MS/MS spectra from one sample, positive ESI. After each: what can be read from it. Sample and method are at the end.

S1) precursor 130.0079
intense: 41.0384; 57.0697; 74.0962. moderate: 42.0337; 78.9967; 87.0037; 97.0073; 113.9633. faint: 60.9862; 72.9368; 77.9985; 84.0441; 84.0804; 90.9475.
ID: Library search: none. Formula: undetermined. Fragments with one fitting formula: 42.0337 C2H4N+. The spectrum may be mixed. RT 363 s. Collision energy 35.

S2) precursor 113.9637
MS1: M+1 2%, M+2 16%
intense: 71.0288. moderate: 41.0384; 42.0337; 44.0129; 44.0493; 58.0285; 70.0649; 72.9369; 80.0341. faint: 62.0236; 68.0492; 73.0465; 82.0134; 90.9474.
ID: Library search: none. Formula: undetermined. RT 362 s. Collision energy 35.

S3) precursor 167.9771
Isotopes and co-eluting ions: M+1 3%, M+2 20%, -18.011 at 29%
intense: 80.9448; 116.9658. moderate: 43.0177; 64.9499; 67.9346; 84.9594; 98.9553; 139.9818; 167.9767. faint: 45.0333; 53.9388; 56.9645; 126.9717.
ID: Likely inorganic or metal-containing ion. RT 362 s. Collision energy 35.

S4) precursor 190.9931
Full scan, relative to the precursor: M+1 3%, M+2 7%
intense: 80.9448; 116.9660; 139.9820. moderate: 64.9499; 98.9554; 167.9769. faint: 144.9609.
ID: Likely inorganic or metal-containing ion. RT 362 s. Collision energy 35.

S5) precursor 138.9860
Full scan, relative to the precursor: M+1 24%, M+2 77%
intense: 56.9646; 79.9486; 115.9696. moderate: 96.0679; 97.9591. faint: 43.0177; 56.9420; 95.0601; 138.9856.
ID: Likely inorganic or metal-containing ion. RT 362 s. Collision energy 35.

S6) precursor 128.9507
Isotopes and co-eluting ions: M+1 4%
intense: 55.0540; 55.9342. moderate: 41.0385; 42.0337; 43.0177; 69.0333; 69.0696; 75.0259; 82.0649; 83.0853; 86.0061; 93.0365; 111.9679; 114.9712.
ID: Ion formula probably C2H3Cl2O2+. The call may need more than this one scan. Some main peaks are unassigned, so the spectrum may be mixed. RT 361 s. Collision energy 35.

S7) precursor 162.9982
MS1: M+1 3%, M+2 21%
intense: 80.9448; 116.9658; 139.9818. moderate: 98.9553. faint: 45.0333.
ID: Likely inorganic or metal-containing ion. RT 362 s. Collision energy 35.

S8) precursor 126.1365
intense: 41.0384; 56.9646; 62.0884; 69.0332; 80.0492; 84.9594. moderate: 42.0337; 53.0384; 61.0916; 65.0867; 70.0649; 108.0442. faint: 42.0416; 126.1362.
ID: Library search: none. Formula: undetermined. The spectrum may be mixed. RT 363 s. Collision energy 35.

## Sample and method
Organism or sample type: Homo sapiens
MS platform: Thermo Orbitrap Fusion Lumos Tribrid
Treatment: CD19 CAR T cell therapy
Time: day 28 after CAR T infusion
Material: bone marrow serum
Method: reversed-phase positive
Clinical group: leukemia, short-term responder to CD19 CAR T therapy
Sample: outcome: Short term responders
Data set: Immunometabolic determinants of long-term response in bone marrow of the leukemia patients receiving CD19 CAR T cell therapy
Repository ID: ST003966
